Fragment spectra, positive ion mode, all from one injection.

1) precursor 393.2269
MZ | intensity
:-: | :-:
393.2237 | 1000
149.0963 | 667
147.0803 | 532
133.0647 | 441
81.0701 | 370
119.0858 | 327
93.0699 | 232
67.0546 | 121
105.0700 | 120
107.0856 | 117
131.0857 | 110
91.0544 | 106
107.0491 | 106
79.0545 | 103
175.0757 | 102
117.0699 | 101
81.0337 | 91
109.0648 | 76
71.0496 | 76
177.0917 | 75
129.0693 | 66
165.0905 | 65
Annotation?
Formula candidates: C22H33O6+ (score 0.87, explains 100%). If C22H33O6+: main product ions: 177.0917 C11H13O2+, 175.0757 C11H11O2+, 165.0905 C10H13O2+, 149.0963 C10H13O+, 147.0803 C10H11O+, 133.0647 C9H9O+, 131.0857 C10H11+, 129.0693 C10H9+, 119.0858 C9H11+, 117.0699 C9H9+, 109.0648 C7H9O+, 107.0856 C8H11+, 107.0491 C7H7O+, 105.0700 C8H9+, 93.0699 C7H9+, 91.0544 C7H7+, 81.0701 C6H9+, 81.0337 C5H5O+, 79.0545 C6H7+, 71.0496 C4H7O+, 67.0546 C5H7+. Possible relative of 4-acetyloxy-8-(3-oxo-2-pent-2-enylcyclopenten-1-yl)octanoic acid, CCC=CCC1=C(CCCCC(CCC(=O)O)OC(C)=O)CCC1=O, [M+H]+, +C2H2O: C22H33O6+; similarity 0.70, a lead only. Elutes at 5.2 min.

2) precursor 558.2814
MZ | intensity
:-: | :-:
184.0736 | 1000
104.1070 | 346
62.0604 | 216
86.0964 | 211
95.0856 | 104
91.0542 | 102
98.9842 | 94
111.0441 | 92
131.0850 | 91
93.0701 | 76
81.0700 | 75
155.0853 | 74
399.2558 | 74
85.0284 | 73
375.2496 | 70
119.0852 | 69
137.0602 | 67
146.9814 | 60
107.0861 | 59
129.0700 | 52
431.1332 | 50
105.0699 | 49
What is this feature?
Low-mass fragments fit 155.0853 C12H11+, 137.0602 C8H9O2+, 131.0850 C10H11+, 129.0700 C10H9+, 119.0852 C9H11+, 111.0441 C6H7O2+, 107.0861 C8H11+, 104.1070 C5H14NO+, 95.0856 C7H11+, 93.0701 C7H9+, 91.0542 C7H7+, 86.0964 C5H12N+, 85.0284 C4H5O2+, 81.0700 C6H9+, 62.0604 C2H8NO+. Formula candidates: C29H40N3O8+ (score 0.31, explains 92%). Elutes at 5.1 min.

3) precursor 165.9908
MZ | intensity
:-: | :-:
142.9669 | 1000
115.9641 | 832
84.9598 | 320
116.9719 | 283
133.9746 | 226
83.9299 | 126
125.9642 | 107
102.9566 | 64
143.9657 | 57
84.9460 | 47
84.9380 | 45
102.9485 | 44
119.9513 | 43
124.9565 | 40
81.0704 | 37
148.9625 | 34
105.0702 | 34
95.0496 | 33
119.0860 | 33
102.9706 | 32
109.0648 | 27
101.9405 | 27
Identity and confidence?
Reads as inorganic or metal-containing ion. (p = 0.80). Elutes at 5.2 min.

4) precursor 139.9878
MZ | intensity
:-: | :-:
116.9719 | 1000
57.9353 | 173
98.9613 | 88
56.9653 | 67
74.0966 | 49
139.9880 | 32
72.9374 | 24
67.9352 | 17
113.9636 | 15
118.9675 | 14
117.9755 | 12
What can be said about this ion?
Reads as inorganic or metal-containing ion. A better scan would help confirm this. (p = 0.78). Elutes at 5.2 min.

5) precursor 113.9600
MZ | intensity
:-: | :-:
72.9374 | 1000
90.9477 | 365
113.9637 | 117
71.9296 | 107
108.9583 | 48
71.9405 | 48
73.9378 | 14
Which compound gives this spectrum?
Reads as inorganic or metal-containing ion. (p = 0.80). Elutes at 5.1 min.

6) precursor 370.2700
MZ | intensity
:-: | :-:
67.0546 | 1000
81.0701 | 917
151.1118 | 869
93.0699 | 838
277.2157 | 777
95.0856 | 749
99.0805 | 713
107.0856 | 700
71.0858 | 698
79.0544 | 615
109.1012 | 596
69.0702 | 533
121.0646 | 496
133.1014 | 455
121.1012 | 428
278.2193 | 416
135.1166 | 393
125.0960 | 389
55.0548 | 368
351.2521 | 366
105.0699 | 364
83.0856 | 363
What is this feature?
Formula candidates: C19H36N3O4+ (score 0.60, explains 100%). Top candidate: [M+H]+ of C19H35N3O4. If C19H36N3O4+: fragment formulas: 277.2157 C18H29O2+, 151.1118 C10H15O+, 135.1166 C10H15+, 133.1014 C10H13+, 125.0960 C8H13O+, 121.1012 C9H13+, 121.0646 C8H9O+, 109.1012 C8H13+, 107.0856 C8H11+, 105.0699 C8H9+, 99.0805 C6H11O+, 95.0856 C7H11+, 93.0699 C7H9+, 83.0856 C6H11+, 81.0701 C6H9+, 79.0544 C6H7+, 71.0858 C5H11+, 69.0702 C5H9+, 67.0546 C5H7+, 55.0548 C4H7+. Elutes at 5.1 min.

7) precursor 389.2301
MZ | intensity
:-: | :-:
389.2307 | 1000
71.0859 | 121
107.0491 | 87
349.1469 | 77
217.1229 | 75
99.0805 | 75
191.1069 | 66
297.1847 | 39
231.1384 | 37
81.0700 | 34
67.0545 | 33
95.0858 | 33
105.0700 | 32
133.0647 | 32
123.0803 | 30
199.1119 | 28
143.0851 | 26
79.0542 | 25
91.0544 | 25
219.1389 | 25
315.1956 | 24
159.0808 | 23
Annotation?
Ion formula probably C21H34NaO5+. (p = 0.84). Elutes at 5.2 min.
Peak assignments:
- 389.2307 C21H34NaO5+ precursor
- 315.1956 C20H27O3+
- 297.1847 C20H25O2+
- 231.1384 C15H19O2+
- 219.1389 C14H19O2+
- 217.1229 C14H17O2+
- 199.1119 C14H15O+
- 191.1069 C12H15O2+
- 159.0808 C11H11O+
- 143.0851 C11H11+
- 133.0647 C9H9O+
- 123.0803 C8H11O+
- 107.0491 C7H7O+
- 105.0700 C8H9+
- 99.0805 C6H11O+
- 95.0858 C7H11+
- 91.0544 C7H7+
- 81.0700 C6H9+
- 79.0542 C6H7+
- 71.0859 C5H11+
- 67.0545 C5H7+

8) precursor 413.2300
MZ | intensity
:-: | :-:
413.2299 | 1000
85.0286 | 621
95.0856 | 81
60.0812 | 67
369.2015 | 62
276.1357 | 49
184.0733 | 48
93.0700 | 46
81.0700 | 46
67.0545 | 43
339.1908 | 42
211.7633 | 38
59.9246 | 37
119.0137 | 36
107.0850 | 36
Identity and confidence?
Ion formula probably C23H34NaO5+. (p = 0.63). Elutes at 5.3 min.
Peak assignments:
- 413.2299 C23H34NaO5+ precursor
- 107.0850 C8H11+
- 95.0856 C7H11+
- 93.0700 C7H9+
- 85.0286 C4H5O2+
- 81.0700 C6H9+
- 67.0545 C5H7+
Structure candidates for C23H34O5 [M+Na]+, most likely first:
- CC(=O)C1CCC2C3CCC4CC5(CC(=O)C4(C)C3C(O)CC12C)OCCO5, p=11%
- CC(=O)C1(O)CCC2C3CC4OC45CC4(CCC5(C)C3CCC21C)OCCO4, p=3%
- CC12CCC3(CC1C(=O)CC1C2CCC2(C)C1CCC21OCCO1)OCCO3, p=3%
- CC1OC23CCC(C1C=O)C2(C)C(=O)C(O)C1C3CCC2CC(O)CCC21C, p=3%
- other, p=80%

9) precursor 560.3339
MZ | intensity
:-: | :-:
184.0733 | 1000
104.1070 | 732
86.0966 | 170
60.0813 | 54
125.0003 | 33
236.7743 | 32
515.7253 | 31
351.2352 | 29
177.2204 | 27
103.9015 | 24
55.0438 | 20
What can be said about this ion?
Likely formula C28H50NO8P ([M+H]+, ion C28H51NO8P+). Likely class: Glycerophospholipids. A better scan would help confirm this. (p = 0.89). Elutes at 5.3 min.
Peak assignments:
- 184.0733 C5H15NO4P+
- 104.1070 C5H14NO+
- 86.0966 C5H12N+
- 60.0813 C3H10N+

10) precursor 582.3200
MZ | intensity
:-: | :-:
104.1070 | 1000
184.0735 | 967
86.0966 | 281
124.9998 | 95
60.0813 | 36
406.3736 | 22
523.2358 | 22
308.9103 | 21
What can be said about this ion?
Ion formula probably C30H49NO8P+. Likely class: Glycerophospholipids. (p = 0.76). Elutes at 5.1 min.
Peak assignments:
- 184.0735 C5H15NO4P+
- 124.9998 C2H6O4P+
- 104.1070 C5H14NO+
- 86.0966 C5H12N+

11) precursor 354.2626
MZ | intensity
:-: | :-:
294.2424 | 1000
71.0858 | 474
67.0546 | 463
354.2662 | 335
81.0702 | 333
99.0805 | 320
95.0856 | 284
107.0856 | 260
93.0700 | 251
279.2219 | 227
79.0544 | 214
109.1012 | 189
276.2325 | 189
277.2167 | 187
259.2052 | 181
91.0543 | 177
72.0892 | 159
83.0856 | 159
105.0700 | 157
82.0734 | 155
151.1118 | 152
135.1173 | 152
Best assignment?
Ion formula probably C20H36NO4+. A better scan would help confirm this. (p = 0.70). Elutes at 5.2 min.
Peak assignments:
- 354.2662 C20H36NO4+ precursor
- 294.2424 C18H32NO2+
- 277.2167 C18H29O2+
- 276.2325 C18H30NO+
- 259.2052 C18H27O+
- 151.1118 C10H15O+
- 135.1173 C10H15+
- 109.1012 C8H13+
- 107.0856 C8H11+
- 105.0700 C8H9+
- 99.0805 C6H11O+
- 95.0856 C7H11+
- 93.0700 C7H9+
- 91.0543 C7H7+
- 83.0856 C6H11+
- 81.0702 C6H9+
- 79.0544 C6H7+
- 71.0858 C5H11+
- 67.0546 C5H7+

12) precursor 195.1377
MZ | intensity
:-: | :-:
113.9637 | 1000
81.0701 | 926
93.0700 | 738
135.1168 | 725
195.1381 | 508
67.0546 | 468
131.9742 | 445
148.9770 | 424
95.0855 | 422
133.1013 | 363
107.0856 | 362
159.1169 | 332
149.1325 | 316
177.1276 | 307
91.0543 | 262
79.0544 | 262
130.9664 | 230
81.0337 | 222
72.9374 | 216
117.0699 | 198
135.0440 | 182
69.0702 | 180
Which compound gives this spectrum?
Likely formula C12H18O2 ([M+H]+, ion C12H19O2+). (p = 0.93). Elutes at 5.1 min.
Peak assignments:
- 195.1381 C12H19O2+ precursor
- 177.1276 C12H17O+
- 159.1169 C12H15+
- 149.1325 C11H17+
- 135.1168 C10H15+
- 133.1013 C10H13+
- 117.0699 C9H9+
- 107.0856 C8H11+
- 95.0855 C7H11+
- 93.0700 C7H9+
- 91.0543 C7H7+
- 81.0701 C6H9+
- 81.0337 C5H5O+
- 79.0544 C6H7+
- 69.0702 C5H9+
- 67.0546 C5H7+

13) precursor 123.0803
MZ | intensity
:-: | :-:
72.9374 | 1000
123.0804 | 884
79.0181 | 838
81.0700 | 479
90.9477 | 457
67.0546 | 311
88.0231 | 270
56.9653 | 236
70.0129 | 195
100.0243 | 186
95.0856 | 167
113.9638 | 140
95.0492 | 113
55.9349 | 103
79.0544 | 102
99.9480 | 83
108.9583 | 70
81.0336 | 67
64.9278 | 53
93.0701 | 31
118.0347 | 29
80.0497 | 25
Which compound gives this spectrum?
Likely formula C8H10O ([M+H]+, ion C8H11O+). Elutes at 5.3 min.

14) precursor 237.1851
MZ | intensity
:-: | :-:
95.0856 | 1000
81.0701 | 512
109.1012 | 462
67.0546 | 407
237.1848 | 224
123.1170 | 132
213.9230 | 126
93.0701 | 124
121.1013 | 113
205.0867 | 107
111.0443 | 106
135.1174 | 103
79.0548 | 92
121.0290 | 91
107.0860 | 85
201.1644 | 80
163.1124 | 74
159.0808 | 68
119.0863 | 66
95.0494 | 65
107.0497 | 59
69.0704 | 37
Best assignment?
Tentatively the lipid FA 15:3 (C15H24O2, [M+H]+). (p = 0.53). Elutes at 5.3 min.
Peak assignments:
- 237.1848 C15H25O2+ precursor
- 201.1644 C15H21+
- 163.1124 C11H15O+
- 135.1174 C10H15+
- 123.1170 C9H15+
- 121.1013 C9H13+
- 119.0863 C9H11+
- 111.0443 C6H7O2+
- 109.1012 C8H13+
- 107.0860 C8H11+
- 107.0497 C7H7O+
- 95.0856 C7H11+
- 95.0494 C6H7O+
- 93.0701 C7H9+
- 81.0701 C6H9+
- 79.0548 C6H7+
- 67.0546 C5H7+

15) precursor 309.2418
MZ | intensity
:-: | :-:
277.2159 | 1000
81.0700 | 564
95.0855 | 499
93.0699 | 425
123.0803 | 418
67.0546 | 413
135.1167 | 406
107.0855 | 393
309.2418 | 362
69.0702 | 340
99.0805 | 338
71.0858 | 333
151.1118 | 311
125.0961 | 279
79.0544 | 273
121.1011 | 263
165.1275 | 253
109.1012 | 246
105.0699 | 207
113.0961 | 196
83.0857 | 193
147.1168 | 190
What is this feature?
Probably FA 18:3;O methyl ester, C19H32O3, as [M+H]+. (p = 0.73). Elutes at 5.1 min.
Peak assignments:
- 309.2418 C19H33O3+ precursor
- 277.2159 C18H29O2+
- 165.1275 C11H17O+
- 151.1118 C10H15O+
- 147.1168 C11H15+
- 135.1167 C10H15+
- 125.0961 C8H13O+
- 123.0803 C8H11O+
- 121.1011 C9H13+
- 113.0961 C7H13O+
- 109.1012 C8H13+
- 107.0855 C8H11+
- 105.0699 C8H9+
- 99.0805 C6H11O+
- 95.0855 C7H11+
- 93.0699 C7H9+
- 83.0857 C6H11+
- 81.0700 C6H9+
- 79.0544 C6H7+
- 71.0858 C5H11+
- 69.0702 C5H9+
- 67.0546 C5H7+

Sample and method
Species: Mus musculus
Instrument: Q Exactive
Extract: methanol-water (1:1)
Sex: female
Method: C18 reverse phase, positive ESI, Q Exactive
Material: kidney
Dataset: ABX 3D Mouse Plates 17-21
Repository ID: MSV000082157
